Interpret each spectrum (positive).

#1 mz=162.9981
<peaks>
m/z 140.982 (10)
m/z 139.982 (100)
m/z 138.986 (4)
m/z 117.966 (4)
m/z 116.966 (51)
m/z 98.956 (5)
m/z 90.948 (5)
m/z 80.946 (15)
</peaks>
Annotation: Reads as inorganic or metal-containing ion. Estimated probability 0.80. Elutes at 699 s.

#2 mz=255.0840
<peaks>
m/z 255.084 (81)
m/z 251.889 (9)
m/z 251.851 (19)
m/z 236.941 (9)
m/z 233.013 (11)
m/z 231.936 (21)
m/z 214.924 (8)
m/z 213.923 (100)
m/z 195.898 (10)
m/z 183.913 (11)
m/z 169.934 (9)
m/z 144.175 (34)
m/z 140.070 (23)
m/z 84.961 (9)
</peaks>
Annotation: Reads as inorganic or metal-containing ion. A better scan would help confirm this. Estimated probability 0.76. Elutes at 700 s.

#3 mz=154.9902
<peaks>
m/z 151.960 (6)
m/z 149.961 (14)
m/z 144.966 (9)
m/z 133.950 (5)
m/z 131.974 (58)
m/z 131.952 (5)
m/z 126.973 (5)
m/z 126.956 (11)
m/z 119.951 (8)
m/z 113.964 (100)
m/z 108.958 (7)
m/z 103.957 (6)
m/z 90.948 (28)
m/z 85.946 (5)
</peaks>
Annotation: Reads as inorganic or metal-containing ion. Estimated probability 0.80. Elutes at 708 s.

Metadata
Source: Homo sapiens
Instrument: Q Exactive
Preparation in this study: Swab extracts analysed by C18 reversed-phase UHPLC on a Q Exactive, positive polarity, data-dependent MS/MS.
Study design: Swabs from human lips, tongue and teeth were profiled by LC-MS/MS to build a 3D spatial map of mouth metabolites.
Method: C18 RP-UHPLC, Q Exactive, positive mode
Material: mouth swab
Dataset: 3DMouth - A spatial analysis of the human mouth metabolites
Tags: Human, Swab, Mouth, Teeth
Accession: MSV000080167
